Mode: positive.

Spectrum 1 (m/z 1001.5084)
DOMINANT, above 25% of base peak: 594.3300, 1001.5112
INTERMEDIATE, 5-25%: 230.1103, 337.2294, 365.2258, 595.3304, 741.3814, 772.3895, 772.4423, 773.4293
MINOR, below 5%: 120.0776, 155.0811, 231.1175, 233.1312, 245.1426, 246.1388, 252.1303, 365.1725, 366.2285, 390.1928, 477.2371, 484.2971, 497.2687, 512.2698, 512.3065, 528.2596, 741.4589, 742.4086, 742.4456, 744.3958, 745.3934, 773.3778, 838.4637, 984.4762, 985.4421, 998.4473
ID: Tentative composition C50H69N10O12+. Observed at 270 s.
Annotated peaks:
  m/z 155.0811 C7H11N2O2+
  m/z 233.1312 C18H17+
  m/z 984.4762 C50H66N9O12+ loss of NH3
  m/z 1001.5112 precursor
Possible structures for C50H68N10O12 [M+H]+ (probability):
  CCC(C)C(NC(=O)C1CCCN1C(=O)CNC(=O)C1CCCN1C(=O)C(Cc1ccccc1)NC(=O)C1CCCN1C(=O)C(N)Cc1ccc(O)cc1)C(=O)N1CCCC1C(=O)NC(CC(N)=O)C(=O)O 0.20
  other 0.80

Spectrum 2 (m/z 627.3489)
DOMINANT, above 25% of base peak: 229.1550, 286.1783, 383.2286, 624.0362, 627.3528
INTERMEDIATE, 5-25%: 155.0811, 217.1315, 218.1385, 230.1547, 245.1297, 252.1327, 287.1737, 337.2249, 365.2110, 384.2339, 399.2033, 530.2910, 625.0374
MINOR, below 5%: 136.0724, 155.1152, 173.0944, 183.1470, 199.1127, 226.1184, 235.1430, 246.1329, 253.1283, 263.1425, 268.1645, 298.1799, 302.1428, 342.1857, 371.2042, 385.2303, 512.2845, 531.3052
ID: Tentatively Isoleucine, L-prolyl-phenylalanyl-prolylglycyl-prolyl-, CCC(C)C(NC(=O)C1CCCN1C(=O)CNC(=O)C1CCCN1C(=O)C(Cc1ccccc1)NC(=O)C1CCCN1)C(=O)O or a related isomer (C32H46N6O7, [M+H]+). A better scan would help confirm this. Observed at 269 s.
Annotated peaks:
  m/z 155.0811 C7H11N2O2+
  m/z 217.1315 C13H17N2O+
  m/z 229.1550 C11H21N2O3+
  m/z 230.1547 C15H20NO+
  m/z 245.1297 C19H17+
  m/z 252.1327 C12H18N3O3+
  m/z 286.1783 C18H24NO2+
  m/z 287.1737 C17H23N2O2+
  m/z 337.2249 C22H29N2O+
  m/z 399.2033 C21H27N4O4+
  m/z 530.2910 C27H40N5O6+ loss of C5H7NO
  m/z 627.3528 precursor
Possible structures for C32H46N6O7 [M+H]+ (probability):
  Isoleucine, L-prolyl-phenylalanyl-prolylglycyl-prolyl-, CCC(C)C(NC(=O)C1CCCN1C(=O)CNC(=O)C1CCCN1C(=O)C(Cc1ccccc1)NC(=O)C1CCCN1)C(=O)O 0.65
  CC(C)CC(NC(=O)C1CCCN1C(=O)CNC(=O)C1CCCN1C(=O)C(Cc1ccccc1)NC(=O)C1CCCN1)C(=O)O (in silico) 0.03
  other 0.32

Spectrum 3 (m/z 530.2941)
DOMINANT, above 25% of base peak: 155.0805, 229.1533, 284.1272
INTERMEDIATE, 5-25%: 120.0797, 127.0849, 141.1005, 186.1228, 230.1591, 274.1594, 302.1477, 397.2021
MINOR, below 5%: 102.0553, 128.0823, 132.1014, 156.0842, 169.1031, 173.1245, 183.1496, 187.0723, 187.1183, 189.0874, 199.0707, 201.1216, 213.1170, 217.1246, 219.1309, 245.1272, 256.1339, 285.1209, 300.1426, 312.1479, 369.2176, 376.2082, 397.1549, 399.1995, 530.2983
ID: Tentatively CCC(C)C(NC(=O)C1CCCN1C(=O)C(Cc1ccccc1)NC(=O)C1CCCN1C(=O)CN)C(=O)O or a related isomer (C27H39N5O6, [M+H]+). Observed at 272 s.
Annotated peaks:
  m/z 120.0797 C8H10N+
  m/z 155.0805 C7H11N2O2+
  m/z 183.1496 C10H19N2O+
  m/z 186.1228 C8H16N3O2+
  m/z 229.1533 C11H21N2O3+
  m/z 274.1594 C20H20N+
  m/z 284.1272 C17H18NO3+
  m/z 302.1477 C16H20N3O3+
  m/z 530.2983 precursor
Possible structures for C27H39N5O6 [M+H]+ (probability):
  CCC(C)C(NC(=O)C1CCCN1C(=O)C(Cc1ccccc1)NC(=O)C1CCCN1C(=O)CN)C(=O)O 0.29
  CC(C)CC(NC(=O)C1CCCN1C(=O)C(Cc1ccccc1)NC(=O)C1CCCN1C(=O)CN)C(=O)O 0.17
  other 0.54

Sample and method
Organism: Staphylococcus aureus
Acquired on: impact
Sample metadata: time: 3.75 h; medium: RPMI + 10% LB; strain: D712; method: positive polarity, MS2
Project: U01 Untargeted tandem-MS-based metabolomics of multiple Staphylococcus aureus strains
